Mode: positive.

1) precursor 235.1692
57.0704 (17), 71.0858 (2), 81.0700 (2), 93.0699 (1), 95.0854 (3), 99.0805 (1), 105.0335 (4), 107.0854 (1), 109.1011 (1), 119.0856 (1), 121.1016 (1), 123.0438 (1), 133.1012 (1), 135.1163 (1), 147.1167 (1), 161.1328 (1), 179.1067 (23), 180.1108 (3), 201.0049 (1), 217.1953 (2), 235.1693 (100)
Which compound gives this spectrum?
[M+H]+ of C15H22O2, probably 3,5-Ditert-butyl-4-hydroxybenzaldehyde, CC(C)(C)c1cc(C=O)cc(C(C)(C)C)c1O. Confidence 0.84. Retention 4.2 min.
Ranked candidates for C15H22O2 [M+H]+: 3,5-Ditert-butyl-4-hydroxybenzaldehyde, CC(C)(C)c1cc(C=O)cc(C(C)(C)C)c1O: 0.84; 3,5-Di-tert-butylsalicylaldehyde, CC(C)(C)c1cc(C=O)c(O)c(C(C)(C)C)c1: 0.06; other: 0.10

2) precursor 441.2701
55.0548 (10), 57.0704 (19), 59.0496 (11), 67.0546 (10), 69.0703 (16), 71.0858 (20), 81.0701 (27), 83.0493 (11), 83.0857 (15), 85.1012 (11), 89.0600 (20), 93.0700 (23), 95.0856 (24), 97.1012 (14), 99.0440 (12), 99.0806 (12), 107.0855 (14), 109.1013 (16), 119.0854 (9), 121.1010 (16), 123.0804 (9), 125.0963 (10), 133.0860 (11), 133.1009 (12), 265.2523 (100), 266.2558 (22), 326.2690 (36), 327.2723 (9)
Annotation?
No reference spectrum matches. Candidate ion formulas, none certain: C21H37N4O6+ (score 0.10, explains 95%). By mass alone: 95.0856 C7H11+, 93.0700 C7H9+, 89.0600 C4H9O2+, 81.0701 C6H9+, 71.0858 C5H11+. Possible markers: 89.0600 (polyethylene glycol unit). Retention 4.1 min.

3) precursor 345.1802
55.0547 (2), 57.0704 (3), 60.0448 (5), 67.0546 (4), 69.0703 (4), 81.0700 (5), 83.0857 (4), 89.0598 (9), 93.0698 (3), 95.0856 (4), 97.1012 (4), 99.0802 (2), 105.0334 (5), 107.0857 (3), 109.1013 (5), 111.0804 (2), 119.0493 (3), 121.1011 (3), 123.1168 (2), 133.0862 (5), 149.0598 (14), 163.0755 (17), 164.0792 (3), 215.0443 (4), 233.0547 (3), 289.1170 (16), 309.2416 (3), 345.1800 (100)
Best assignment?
Tentative composition C19H25N2O4+. The call may need more than this one scan. Confidence 0.57. Retention 4.1 min.

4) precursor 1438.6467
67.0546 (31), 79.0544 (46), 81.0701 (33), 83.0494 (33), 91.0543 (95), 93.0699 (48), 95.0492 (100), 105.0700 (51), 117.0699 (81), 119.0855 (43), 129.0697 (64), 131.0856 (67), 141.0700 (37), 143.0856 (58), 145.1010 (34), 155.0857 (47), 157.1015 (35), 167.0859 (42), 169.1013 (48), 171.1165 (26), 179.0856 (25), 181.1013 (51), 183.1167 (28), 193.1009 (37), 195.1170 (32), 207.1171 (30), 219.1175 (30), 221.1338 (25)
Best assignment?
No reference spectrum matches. No formula scored well. By mass alone: 143.0856 C11H11+, 131.0856 C10H11+, 129.0697 C10H9+, 117.0699 C9H9+, 91.0543 C7H7+. Possible markers: 91.0543 (benzyl or tropylium). Retention 4.1 min.

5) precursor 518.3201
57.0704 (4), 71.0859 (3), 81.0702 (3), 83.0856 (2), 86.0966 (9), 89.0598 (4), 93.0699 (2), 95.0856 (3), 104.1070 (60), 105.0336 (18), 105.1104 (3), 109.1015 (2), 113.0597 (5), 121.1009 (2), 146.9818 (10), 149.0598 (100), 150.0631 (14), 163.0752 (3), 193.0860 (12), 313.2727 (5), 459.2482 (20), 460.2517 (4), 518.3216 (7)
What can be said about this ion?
Likely the lipid LPC 16:0 (C24H50NO7P, [M+Na]+). Confidence 0.71. Retention 4.1 min.

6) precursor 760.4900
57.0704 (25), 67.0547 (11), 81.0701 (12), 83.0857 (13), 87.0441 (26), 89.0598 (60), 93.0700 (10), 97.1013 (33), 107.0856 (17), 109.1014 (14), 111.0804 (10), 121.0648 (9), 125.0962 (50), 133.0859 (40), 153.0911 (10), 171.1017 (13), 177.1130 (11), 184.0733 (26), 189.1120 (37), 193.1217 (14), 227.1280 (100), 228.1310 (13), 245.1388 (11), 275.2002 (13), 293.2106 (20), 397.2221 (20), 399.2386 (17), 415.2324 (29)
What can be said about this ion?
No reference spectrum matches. No formula scored well. By mass alone: 107.0856 C8H11+, 97.1013 C7H13+, 89.0598 C4H9O2+, 87.0441 C4H7O2+, 57.0704 C4H9+. Possible markers: 89.0598 (polyethylene glycol unit). Retention 4.1 min.

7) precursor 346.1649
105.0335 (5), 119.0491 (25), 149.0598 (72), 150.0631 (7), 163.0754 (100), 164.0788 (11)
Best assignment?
[M+NH4]+ of C19H20O5; a weak lead is 2-(2-benzoyloxyethoxy)ethyl 4-methylbenzoate, Cc1ccc(C(=O)OCCOCCOC(=O)c2ccccc2)cc1 or something close to it. Likely class: Benzene and substituted derivatives. Confidence 0.51. Retention 4.1 min.
Ranked candidates for C19H20O5 [M+NH4]+: 2-(2-benzoyloxyethoxy)ethyl 4-methylbenzoate, Cc1ccc(C(=O)OCCOCCOC(=O)c2ccccc2)cc1: 0.39; Cc1cccc(C(=O)OCCOCCOC(=O)c2ccccc2)c1 (in silico): 0.04; other: 0.57

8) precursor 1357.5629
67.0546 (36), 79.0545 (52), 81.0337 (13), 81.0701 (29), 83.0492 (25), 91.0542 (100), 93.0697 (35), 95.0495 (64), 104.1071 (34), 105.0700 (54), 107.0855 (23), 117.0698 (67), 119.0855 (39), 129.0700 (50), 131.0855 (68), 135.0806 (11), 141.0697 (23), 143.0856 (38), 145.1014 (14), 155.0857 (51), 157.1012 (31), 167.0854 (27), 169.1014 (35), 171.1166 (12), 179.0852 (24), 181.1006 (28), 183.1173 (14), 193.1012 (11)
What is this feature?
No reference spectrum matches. No formula scored well. By mass alone: 131.0855 C10H11+, 117.0698 C9H9+, 105.0700 C8H9+, 91.0542 C7H7+, 79.0545 C6H7+. Possible markers: 91.0542 (benzyl or tropylium). Retention 4.1 min.

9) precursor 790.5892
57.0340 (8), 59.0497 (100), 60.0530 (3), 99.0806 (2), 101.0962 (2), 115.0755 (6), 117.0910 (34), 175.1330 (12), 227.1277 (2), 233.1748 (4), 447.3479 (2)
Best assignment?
[M+NH4]+ of C39H80O14, probably CC(O)COC(C)COC(C)COC(C)COC(C)COC(C)COC(C)COC(C)COC(C)COC(C)COC(C)COC(C)COC(C)CO. Likely class: Organooxygen compounds. Confidence 0.77. Retention 4.1 min.
Ranked candidates for C39H80O14 [M+NH4]+: CC(O)COC(C)COC(C)COC(C)COC(C)COC(C)COC(C)COC(C)COC(C)COC(C)COC(C)COC(C)COC(C)CO: 0.77; other: 0.23

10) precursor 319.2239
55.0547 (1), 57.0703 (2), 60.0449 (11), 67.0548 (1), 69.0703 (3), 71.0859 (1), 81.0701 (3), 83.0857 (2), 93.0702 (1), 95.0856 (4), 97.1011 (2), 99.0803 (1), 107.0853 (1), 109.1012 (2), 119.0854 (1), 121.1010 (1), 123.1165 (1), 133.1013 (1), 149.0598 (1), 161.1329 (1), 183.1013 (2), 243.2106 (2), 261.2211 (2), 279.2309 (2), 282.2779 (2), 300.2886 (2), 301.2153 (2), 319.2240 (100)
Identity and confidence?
C18H32NaO3+; most likely C18H32O3 as [M+Na]+. No structure assigned. A better scan would help confirm this. Confidence 0.85. Retention 4.1 min.

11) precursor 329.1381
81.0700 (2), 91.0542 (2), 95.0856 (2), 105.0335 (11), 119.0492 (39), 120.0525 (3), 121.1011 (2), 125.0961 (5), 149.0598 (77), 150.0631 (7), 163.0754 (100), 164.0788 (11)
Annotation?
[M+H]+ of C19H20O5; best candidate, uncertain: 2-(2-benzoyloxyethoxy)ethyl 4-methylbenzoate, Cc1ccc(C(=O)OCCOCCOC(=O)c2ccccc2)cc1. Likely class: Benzene and substituted derivatives. Confidence 0.61. Retention 4.1 min.
Ranked candidates for C19H20O5 [M+H]+: 2-(2-benzoyloxyethoxy)ethyl 4-methylbenzoate, Cc1ccc(C(=O)OCCOCCOC(=O)c2ccccc2)cc1: 0.61; other: 0.39

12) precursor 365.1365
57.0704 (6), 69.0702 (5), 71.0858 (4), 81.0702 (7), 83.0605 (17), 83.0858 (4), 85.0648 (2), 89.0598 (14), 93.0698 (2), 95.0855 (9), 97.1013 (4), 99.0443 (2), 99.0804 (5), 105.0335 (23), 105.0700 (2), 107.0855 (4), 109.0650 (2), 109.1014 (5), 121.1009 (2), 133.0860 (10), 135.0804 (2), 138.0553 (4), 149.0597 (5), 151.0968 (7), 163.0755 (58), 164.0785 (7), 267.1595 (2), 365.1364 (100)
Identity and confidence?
Likely Di(propylene glycol) dibenzoate, CC(COCC(C)OC(=O)c1ccccc1)OC(=O)c1ccccc1 or a close isomer (C20H22O5, [M+Na]+). This ion alone may not settle the call. Confidence 0.71. Retention 4.1 min.

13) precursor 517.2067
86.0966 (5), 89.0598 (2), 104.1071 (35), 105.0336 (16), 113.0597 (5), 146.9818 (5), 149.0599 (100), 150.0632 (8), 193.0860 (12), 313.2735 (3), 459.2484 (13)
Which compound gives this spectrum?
Tentative composition C27H33O10+. Confidence 0.64. Retention 4.1 min.
Ranked candidates for C27H32O10 [M+H]+: O=C(CCCC(=O)OCCOCCOC(=O)c1ccccc1)OCCOCCOC(=O)c1ccccc1 (in silico): 0.11; other: 0.89

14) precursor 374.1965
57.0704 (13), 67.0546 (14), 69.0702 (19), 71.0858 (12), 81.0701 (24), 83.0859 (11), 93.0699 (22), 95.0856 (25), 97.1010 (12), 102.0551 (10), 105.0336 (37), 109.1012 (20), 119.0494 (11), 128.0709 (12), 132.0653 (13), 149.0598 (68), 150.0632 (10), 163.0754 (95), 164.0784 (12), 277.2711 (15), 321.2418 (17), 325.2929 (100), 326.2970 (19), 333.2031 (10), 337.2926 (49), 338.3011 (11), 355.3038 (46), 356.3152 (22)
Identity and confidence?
Tentative composition C21H28NO5+. Confidence 0.63. Retention 4.1 min.

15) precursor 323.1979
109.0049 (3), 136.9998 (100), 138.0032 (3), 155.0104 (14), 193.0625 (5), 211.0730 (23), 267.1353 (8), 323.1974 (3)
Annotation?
[M+H]+ of C15H31O5P, probably butyl 3-dibutoxyphosphorylpropanoate, CCCCOC(=O)CCP(=O)(OCCCC)OCCCC. Likely class: Organic phosphonic acids and derivatives. Confidence 0.73. Retention 4.1 min.
Ranked candidates for C15H31O5P [M+H]+: butyl 3-dibutoxyphosphorylpropanoate, CCCCOC(=O)CCP(=O)(OCCCC)OCCCC: 0.73; other: 0.27

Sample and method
Sample origin: Homo sapiens
Instrument: Q Exactive
Extract: ethanol-water (9:1)
Time: day 1
Method: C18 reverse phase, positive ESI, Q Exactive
Material: feces
